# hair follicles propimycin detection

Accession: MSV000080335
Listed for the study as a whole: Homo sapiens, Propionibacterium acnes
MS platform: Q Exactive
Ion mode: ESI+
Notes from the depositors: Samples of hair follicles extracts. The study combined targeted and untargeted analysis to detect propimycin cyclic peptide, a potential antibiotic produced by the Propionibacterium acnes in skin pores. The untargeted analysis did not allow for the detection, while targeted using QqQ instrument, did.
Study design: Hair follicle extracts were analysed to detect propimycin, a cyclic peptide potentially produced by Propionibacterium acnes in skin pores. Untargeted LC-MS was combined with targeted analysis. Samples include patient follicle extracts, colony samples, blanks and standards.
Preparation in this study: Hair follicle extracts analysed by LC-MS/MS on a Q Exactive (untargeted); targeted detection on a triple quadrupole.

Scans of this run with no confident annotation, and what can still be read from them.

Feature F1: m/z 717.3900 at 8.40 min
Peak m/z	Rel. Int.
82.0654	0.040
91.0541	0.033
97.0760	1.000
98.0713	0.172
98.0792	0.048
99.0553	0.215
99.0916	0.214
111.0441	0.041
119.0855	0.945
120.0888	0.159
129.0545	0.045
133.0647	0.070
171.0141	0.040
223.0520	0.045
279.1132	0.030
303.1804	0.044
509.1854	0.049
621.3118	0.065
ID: Fragments with one fitting formula: 119.0855 C9H11+, 99.0916 C5H11N2+, 99.0553 C4H7N2O+, 97.0760 C5H9N2+.

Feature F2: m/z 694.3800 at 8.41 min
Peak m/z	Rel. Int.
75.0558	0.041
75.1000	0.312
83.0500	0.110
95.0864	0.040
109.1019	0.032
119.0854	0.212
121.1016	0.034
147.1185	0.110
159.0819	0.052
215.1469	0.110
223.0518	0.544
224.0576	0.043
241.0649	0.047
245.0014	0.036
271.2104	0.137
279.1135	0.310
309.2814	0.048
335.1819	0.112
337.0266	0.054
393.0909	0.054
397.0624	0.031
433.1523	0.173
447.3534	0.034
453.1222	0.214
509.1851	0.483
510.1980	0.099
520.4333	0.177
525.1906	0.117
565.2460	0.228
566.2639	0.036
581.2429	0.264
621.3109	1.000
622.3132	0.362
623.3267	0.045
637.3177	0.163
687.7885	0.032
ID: Fragments with one fitting formula: 119.0854 C9H11+, 83.0500 C5H7O+.

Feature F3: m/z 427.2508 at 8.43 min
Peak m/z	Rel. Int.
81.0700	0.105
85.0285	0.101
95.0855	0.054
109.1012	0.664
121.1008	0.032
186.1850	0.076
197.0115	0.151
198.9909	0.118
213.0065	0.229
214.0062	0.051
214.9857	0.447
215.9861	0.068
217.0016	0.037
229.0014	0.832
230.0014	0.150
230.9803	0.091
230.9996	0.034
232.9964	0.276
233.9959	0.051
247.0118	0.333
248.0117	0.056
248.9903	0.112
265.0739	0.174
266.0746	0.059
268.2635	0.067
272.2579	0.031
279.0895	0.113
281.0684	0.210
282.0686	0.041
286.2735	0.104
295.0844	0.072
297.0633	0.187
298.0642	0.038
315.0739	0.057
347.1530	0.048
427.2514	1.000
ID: Fragments with one fitting formula: 109.1012 C8H13+, 95.0855 C7H11+, 85.0285 C4H5O2+, 81.0700 C6H9+.
